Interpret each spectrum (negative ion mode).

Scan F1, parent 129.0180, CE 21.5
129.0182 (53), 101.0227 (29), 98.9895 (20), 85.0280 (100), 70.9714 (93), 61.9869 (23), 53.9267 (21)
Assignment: Likely inorganic or metal-containing ion. A better scan would help confirm this. The spectrum may be mixed. Elutes at 27.8 min.

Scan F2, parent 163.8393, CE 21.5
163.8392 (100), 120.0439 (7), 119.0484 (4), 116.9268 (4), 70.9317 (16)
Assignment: Likely inorganic or metal-containing ion. A better scan would help confirm this. Elutes at 27.8 min.

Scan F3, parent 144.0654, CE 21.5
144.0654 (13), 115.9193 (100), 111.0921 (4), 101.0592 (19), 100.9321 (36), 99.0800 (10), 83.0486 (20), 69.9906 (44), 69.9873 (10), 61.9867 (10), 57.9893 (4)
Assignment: Likely inorganic or metal-containing ion. Elutes at 27.8 min.

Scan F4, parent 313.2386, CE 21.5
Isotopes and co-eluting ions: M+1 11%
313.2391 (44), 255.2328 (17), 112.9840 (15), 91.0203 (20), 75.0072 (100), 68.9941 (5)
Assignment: Ion C18H33O4-, likely [M-H]- of C18H34O4; structure open. Much of the strong signal is not assigned to this ion. Elutes at 27.8 min.

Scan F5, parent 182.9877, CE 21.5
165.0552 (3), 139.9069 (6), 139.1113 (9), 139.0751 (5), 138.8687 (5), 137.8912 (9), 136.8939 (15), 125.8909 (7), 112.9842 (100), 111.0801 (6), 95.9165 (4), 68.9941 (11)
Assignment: Likely inorganic or metal-containing ion. The spectrum may be mixed. Elutes at 27.9 min.

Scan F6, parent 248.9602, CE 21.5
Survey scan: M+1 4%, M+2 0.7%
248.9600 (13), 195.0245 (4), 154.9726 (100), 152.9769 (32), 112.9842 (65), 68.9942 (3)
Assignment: Likely inorganic or metal-containing ion. Elutes at 27.9 min.

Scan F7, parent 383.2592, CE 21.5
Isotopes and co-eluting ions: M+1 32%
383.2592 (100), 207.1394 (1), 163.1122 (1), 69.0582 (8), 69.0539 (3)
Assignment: Composition C25H35O3-; not identified further. A better scan would help confirm this. Elutes at 27.9 min.

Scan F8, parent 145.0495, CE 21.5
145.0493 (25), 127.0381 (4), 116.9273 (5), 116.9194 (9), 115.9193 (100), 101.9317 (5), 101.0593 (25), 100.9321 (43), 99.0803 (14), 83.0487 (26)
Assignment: Likely inorganic or metal-containing ion. A better scan would help confirm this. The spectrum may be mixed. Elutes at 27.9 min.

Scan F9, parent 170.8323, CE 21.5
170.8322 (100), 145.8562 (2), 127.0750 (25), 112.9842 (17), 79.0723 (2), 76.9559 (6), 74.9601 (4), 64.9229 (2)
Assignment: Likely inorganic or metal-containing ion. The spectrum may be mixed. Elutes at 27.9 min.

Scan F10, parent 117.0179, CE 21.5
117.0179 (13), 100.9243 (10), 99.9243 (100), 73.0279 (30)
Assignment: Likely inorganic or metal-containing ion. The spectrum may be mixed. Elutes at 27.9 min.

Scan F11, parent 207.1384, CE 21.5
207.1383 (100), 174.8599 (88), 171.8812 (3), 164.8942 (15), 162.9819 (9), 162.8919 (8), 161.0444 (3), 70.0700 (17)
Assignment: Likely inorganic or metal-containing ion. The spectrum may be mixed. Elutes at 27.9 min.

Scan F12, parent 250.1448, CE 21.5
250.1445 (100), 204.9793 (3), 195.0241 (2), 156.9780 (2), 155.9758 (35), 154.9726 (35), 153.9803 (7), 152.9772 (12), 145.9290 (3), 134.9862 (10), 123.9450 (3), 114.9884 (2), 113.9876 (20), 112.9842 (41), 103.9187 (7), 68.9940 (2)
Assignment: Likely inorganic or metal-containing ion. The spectrum may be mixed. Elutes at 27.9 min.

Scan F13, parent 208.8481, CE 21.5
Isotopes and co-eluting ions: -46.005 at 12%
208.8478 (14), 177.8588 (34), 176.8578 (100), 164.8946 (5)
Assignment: Likely inorganic or metal-containing ion. Elutes at 27.9 min.

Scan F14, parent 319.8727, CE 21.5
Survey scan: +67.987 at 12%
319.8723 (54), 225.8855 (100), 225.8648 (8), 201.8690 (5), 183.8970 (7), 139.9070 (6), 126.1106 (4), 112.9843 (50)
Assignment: Likely inorganic or metal-containing ion. Elutes at 27.9 min.

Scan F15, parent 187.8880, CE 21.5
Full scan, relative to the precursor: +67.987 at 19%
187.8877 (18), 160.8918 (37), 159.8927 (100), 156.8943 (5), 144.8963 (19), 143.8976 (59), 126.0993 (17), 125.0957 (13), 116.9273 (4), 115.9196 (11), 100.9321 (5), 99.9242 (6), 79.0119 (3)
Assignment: Likely inorganic or metal-containing ion. Elutes at 27.9 min.

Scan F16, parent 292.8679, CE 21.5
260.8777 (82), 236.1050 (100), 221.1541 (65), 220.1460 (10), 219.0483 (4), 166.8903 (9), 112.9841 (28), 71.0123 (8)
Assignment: Likely inorganic or metal-containing ion. A better scan would help confirm this. The spectrum may be mixed. Elutes at 27.9 min.

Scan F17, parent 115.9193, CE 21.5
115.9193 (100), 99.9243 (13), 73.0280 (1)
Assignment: Likely inorganic or metal-containing ion. A better scan would help confirm this. Elutes at 27.9 min.

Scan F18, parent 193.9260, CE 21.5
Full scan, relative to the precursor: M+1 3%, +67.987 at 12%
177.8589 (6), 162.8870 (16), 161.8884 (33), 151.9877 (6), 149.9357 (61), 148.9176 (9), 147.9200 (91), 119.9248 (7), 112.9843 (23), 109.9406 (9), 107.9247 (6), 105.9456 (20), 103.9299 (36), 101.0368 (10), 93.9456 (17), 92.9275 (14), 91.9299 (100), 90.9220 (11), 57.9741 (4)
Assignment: Likely inorganic or metal-containing ion. Elutes at 27.9 min.

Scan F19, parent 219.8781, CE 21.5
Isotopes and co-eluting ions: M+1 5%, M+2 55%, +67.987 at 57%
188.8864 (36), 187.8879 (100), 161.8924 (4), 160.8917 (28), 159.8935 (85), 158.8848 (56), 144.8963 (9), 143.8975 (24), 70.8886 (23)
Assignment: Likely inorganic or metal-containing ion. Elutes at 27.9 min.

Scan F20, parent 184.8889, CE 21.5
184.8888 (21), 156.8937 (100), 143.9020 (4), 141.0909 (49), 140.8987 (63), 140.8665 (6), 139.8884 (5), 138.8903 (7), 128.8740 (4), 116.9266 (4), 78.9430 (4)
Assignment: Precursor loses CO to 156.8937, CO2 to 140.8987. No formula scored well. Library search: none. The spectrum may be mixed. Elutes at 27.9 min.

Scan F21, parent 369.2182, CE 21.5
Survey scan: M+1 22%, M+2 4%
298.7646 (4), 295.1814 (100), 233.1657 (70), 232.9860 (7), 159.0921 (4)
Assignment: Best ion formula, uncertain: C22H29N2O3-. A better scan would help confirm this. Elutes at 27.9 min.

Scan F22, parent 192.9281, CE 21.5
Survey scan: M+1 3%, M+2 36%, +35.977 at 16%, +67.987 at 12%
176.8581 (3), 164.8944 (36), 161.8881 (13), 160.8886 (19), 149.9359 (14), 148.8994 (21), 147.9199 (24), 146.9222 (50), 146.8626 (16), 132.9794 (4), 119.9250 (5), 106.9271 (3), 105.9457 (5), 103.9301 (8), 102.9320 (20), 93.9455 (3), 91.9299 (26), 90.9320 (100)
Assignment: Likely inorganic or metal-containing ion. Elutes at 27.9 min.

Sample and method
Organism or sample type: Solanum lycopersicum
Mass spectrometer: Thermo Q Exactive Plus Orbitrap
Preparation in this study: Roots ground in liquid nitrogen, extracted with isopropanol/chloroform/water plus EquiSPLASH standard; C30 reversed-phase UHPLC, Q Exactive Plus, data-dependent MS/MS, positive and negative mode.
Treatment: hypoxia (48 h waterlogging)
Material: roots
Extract: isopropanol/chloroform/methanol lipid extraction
Method: C30 reversed phase, negative mode
Strain: Moneymaker
Project: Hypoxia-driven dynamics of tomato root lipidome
